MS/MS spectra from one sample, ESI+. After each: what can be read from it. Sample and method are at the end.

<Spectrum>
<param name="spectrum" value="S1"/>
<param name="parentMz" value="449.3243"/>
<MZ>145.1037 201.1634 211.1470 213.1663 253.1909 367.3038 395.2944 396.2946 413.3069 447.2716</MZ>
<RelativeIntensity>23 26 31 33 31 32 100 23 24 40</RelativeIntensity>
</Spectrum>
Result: Ion formula C27H45O5+; adduct and structure open. Observed at 283 s.

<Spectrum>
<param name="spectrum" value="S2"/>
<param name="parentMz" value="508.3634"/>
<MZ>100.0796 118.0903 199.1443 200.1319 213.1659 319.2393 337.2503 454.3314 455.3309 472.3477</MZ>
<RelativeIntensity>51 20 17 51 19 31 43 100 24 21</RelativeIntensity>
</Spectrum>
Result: Ion formula C29H50NO6+; adduct and structure open. A better scan would help confirm this. Much of the strong signal is not assigned to this ion. Observed at 283 s.

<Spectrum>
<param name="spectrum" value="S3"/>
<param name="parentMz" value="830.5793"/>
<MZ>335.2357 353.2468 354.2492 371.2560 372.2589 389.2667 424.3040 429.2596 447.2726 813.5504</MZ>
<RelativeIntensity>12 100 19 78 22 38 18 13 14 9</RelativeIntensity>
<assignment>"C24H31O+" "C24H33O2+" "" "C24H35O3+" "" "C24H37O4+" "C24H42NO5+" "" "C26H39O6+" "C48H77O10+ loss of NH3"</assignment>
</Spectrum>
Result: Tentative composition C48H80NO10+. Another ion of the same compound would help confirm this. Observed at 286 s.

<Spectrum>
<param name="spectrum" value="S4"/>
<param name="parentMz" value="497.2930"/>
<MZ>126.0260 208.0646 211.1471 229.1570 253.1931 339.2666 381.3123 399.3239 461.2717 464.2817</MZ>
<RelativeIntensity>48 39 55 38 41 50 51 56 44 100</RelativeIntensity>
<assignment>"" "" "C16H19+" "C16H21O+" "C19H25+" "C24H35O+" "" "C27H43O2+ loss of H2O4S" "C27H41O4S+ loss of 2 H2O" ""</assignment>
</Spectrum>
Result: Ion formula C27H45O6S+; adduct and structure open. Likely class: Steroids and steroid derivatives. Observed at 289 s.

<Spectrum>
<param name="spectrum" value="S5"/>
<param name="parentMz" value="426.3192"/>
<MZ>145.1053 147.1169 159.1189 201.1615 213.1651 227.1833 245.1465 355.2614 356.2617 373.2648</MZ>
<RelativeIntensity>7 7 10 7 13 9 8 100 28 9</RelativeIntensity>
<assignment>"" "C11H15+" "" "C15H21+" "C16H21+" "" "" "C24H35O2+ loss of H9NO3" "" ""</assignment>
</Spectrum>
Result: [M+NH4]+ of C24H40O5; a weak lead is cholic acid, CC(CCC(=O)O)C1CCC2C3C(O)CC4CC(O)CCC4(C)C3CC(O)C12C or something close to it. Likely class: Steroids and steroid derivatives. A better scan would help confirm this. Observed at 299 s.
Candidates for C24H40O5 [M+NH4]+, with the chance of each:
- Muricholic acid, CC(CCC(=O)O)C1CCC2C3C(O)C(O)C4CC(O)CCC4(C)C3CCC12C (25%)
- cholic acid, CC(CCC(=O)O)C1CCC2C3C(O)CC4CC(O)CCC4(C)C3CC(O)C12C (12%)
- CC(CCC(=O)O)C1CC(O)C2C3CCC4CC(O)CCC4(C)C3C(O)CC12C (4%)
- none of these (59%)

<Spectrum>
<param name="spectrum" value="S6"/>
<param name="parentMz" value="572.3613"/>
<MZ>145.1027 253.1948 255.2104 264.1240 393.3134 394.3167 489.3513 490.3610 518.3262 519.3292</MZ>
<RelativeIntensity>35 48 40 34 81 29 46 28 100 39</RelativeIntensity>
<assignment>"C8H17S+" "C19H25+" "C19H27+" "" "C28H41O+" "" "" "" "C30H48NO4S+ loss of 3 H2O" ""</assignment>
</Spectrum>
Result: Likely formula C30H53NO7S ([M+H]+, ion C30H54NO7S+). Likely class: Steroids and steroid derivatives. Observed at 304 s.
Candidates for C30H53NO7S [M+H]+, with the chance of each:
- CC(CCC(C)C1CCC2C3C(O)CC4CC(O)CCC4(C)C3CC(O)C12C)C(C)C(=O)NCCS(=O)(=O)O (in silico) (11%)
- CC(C)C(CCC(C)C1CCC2C3C(O)CC4CC(O)CCC4(C)C3CC(O)C12C)C(=O)NCCS(=O)(=O)O (in silico) (3%)
- none of these (86%)

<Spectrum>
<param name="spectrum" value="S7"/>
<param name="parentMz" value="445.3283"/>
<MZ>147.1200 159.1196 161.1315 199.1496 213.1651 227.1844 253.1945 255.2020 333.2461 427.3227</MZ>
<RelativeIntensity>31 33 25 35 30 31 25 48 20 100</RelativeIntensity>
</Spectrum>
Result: Ion formula C28H45O4+; adduct and structure open. Observed at 304 s.

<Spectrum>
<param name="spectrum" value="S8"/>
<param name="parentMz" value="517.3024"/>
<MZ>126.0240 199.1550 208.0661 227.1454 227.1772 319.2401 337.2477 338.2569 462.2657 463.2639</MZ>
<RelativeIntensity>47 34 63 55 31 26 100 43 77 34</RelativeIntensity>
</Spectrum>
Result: Likely Taurocholic acid, CC(CCC(=O)NCCS(=O)(=O)O)C1CCC2C3C(O)CC4CC(O)CCC4(C)C3CC(O)C12C or a close isomer (C26H45NO7S, [M+H]+). Likely class: Steroids and steroid derivatives. The selected precursor is its M+1 isotope peak. Observed at 310 s.

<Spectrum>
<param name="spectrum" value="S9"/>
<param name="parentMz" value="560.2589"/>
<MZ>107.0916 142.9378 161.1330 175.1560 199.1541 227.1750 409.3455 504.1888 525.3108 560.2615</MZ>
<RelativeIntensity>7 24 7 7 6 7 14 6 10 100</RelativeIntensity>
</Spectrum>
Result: Small ions: 161.1330 C12H17+. Observed at 314 s.

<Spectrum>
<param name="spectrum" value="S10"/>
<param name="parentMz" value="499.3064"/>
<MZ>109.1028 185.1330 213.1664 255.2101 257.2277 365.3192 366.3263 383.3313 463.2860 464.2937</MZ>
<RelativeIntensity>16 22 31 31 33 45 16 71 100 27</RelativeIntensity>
<assignment>"" "C14H17+" "C13H25S+" "C19H27+" "" "C24H45S+" "" "C24H47OS+" "C27H43O4S+ loss of 2 H2O" ""</assignment>
</Spectrum>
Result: Tentative composition C27H47O6S+. Likely class: Steroids and steroid derivatives. Observed at 317 s.

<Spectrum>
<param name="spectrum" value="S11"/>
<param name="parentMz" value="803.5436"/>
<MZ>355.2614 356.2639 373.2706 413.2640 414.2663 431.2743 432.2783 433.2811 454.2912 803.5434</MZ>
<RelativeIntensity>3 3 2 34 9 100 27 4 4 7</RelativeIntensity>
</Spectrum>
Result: Tentative composition C48H76NaO8+. Likely class: Steroids and steroid derivatives. Observed at 322 s.
Candidates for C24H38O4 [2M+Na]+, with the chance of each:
- 7alpha-hydroxy-3-oxo-5beta-cholan-24-oate, CC(CCC(=O)O)C1CCC2C3C(O)CC4CC(=O)CCC4(C)C3CCC12C (30%)
- Apocholic acid, CC(CCC(=O)O)C1CCC2=C3CCC4CC(O)CCC4(C)C3CC(O)C21C (23%)
- CC(CCC(=O)O)C1CCC2C3CC(=O)C4CC(O)CCC4(C)C3CCC12C (14%)
- none of these (33%)

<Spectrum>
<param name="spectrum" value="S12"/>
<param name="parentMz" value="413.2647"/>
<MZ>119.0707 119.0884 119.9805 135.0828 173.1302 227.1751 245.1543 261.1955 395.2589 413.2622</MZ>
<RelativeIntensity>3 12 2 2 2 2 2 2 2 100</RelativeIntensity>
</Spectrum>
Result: Tentative composition C24H38NaO4+. A better scan would help confirm this. Observed at 322 s.

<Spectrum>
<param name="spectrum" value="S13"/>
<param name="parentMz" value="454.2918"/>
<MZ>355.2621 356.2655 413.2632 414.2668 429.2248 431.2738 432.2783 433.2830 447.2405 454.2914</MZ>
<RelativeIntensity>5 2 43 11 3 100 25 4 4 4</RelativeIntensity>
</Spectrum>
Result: Tentative composition C26H41NNaO4+. Another ion of the same compound would help confirm this. Much of the strong signal is not assigned to this ion. Observed at 322 s.

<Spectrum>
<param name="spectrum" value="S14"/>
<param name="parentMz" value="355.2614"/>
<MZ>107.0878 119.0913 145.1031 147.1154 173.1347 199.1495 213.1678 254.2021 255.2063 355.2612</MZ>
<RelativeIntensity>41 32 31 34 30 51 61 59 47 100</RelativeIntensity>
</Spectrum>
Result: Tentative composition C24H35O2+. Much of the strong signal is not assigned to this ion. Observed at 325 s.

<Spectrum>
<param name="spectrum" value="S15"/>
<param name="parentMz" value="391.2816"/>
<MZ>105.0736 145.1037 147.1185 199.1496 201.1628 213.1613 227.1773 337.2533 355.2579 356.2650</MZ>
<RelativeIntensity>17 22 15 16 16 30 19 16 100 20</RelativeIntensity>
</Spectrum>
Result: Ion formula C24H39O4+; adduct and structure open. A better scan would help confirm this. Observed at 328 s.

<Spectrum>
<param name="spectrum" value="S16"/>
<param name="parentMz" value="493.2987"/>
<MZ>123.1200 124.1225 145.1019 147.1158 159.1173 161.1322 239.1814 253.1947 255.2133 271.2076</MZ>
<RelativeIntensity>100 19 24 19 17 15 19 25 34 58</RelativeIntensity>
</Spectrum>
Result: Small ions: 159.1173 C12H15+. Observed at 331 s.

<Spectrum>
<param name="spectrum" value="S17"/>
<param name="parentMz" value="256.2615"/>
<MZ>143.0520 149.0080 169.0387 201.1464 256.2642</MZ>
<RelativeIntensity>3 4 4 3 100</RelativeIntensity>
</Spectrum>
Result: Tentative composition C16H34NO+. Possibly formed in the source. Observed at 335 s.

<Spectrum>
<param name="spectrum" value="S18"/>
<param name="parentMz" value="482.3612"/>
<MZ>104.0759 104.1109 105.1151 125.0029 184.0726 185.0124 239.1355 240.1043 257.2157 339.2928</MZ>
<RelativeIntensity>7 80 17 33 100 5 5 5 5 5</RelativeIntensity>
<assignment>"" "" "" "" "C5H15NO4P+" "" "" "" "" ""</assignment>
</Spectrum>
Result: Probably LPC O-16:0, C24H52NO6P, as [M+H]+. Observed at 362 s.

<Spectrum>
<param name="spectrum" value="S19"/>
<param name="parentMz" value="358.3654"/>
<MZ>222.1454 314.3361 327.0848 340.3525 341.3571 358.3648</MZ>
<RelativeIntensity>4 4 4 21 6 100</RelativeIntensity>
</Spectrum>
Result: Ion formula C22H48NO2+; adduct and structure open. A better scan would help confirm this. Observed at 366 s.

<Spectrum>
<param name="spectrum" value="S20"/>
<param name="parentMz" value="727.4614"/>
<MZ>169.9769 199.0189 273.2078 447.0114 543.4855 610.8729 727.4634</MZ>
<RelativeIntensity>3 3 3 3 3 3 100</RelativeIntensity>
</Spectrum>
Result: Tentative composition C37H68NaO12+. Another ion of the same compound would help confirm this. Observed at 386 s.

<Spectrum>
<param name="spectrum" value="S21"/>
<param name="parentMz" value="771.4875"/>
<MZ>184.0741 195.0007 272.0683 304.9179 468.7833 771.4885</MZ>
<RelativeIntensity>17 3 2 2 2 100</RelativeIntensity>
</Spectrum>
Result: A weak lead: PS 34:5, C40H68NO10P, [M+NH4]+. Observed at 386 s.

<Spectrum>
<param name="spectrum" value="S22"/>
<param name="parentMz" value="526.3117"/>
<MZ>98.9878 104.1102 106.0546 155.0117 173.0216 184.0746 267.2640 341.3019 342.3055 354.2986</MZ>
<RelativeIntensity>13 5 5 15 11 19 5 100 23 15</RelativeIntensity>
<assignment>"" "" "" "" "" "" "" "C21H41O3+" "" "C21H40NO3+"</assignment>
</Spectrum>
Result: A weak lead: LPS 18:0, C24H48NO9P, [M+H]+. Observed at 388 s.

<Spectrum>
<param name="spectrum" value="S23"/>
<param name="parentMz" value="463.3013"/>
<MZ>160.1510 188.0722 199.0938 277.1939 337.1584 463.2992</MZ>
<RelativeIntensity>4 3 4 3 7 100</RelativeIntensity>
<assignment>"" "" "C8H16NaO4+" "" "C16H26NaO6+" "C25H44NaO6+ (precursor)"</assignment>
</Spectrum>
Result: Likely formula C25H44O6 ([M+Na]+, ion C25H44NaO6+). Another ion of the same compound would help confirm this. Observed at 391 s.

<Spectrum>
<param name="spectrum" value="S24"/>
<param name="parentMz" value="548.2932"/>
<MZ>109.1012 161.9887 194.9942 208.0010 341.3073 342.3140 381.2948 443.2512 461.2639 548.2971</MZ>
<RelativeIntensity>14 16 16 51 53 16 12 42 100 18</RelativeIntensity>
<assignment>"C8H13+" "" "" "" "C21H41O3+" "C22H41NNa+" "" "" "" "C24H48NNaO9P+ (precursor)"</assignment>
</Spectrum>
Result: A weak lead: LPS 18:0, C24H48NO9P, [M+Na]+. Observed at 391 s.

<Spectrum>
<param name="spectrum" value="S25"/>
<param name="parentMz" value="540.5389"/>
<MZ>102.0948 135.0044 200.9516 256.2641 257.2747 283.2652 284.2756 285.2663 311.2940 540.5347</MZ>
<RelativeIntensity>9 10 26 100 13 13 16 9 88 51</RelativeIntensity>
<assignment>"" "" "" "C16H34NO+" "" "C18H35O2+" "" "" "C20H39O2+" "C34H70NO3+ (precursor)"</assignment>
</Spectrum>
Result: Tentative composition C34H70NO3+. A better scan would help confirm this. Observed at 471 s.

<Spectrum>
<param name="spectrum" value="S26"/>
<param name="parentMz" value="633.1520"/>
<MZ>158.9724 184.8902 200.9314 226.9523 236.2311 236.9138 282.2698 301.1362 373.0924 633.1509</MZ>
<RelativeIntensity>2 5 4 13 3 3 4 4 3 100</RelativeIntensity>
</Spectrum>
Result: Reads as siloxane background ion. A better scan would help confirm this. Observed at 487 s.

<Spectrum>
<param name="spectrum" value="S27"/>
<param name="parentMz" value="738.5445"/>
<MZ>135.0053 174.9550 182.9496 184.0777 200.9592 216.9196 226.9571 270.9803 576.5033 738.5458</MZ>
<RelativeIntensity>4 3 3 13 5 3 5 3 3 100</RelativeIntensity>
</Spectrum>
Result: Tentative composition C42H77NO7P+. A better scan would help confirm this. Observed at 508 s.

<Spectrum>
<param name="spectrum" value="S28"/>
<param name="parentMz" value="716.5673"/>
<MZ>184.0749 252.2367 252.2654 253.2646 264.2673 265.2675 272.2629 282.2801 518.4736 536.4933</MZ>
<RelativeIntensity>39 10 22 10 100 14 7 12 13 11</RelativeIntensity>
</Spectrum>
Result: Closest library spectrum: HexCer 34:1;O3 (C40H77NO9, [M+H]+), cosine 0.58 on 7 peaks; too weak to name it. Observed at 508 s.

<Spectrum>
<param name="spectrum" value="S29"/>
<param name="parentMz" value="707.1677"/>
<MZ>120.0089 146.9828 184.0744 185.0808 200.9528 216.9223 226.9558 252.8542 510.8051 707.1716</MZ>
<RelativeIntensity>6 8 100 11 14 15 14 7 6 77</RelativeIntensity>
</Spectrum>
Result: Reads as siloxane background ion. A better scan would help confirm this. Observed at 515 s.

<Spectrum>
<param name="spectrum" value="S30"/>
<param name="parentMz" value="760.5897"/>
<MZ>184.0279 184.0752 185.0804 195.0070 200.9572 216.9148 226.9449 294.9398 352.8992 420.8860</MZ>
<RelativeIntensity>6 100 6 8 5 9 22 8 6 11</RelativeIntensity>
<assignment>"" "C12H10NO+" "" "" "" "" "" "" "" ""</assignment>
</Spectrum>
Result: Likely formula C42H82NO8P ([M+H]+, ion C42H83NO8P+). A better scan would help confirm this. Observed at 525 s.

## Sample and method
Source given for the study: animalia
Mass spectrometer: maXis
Preparation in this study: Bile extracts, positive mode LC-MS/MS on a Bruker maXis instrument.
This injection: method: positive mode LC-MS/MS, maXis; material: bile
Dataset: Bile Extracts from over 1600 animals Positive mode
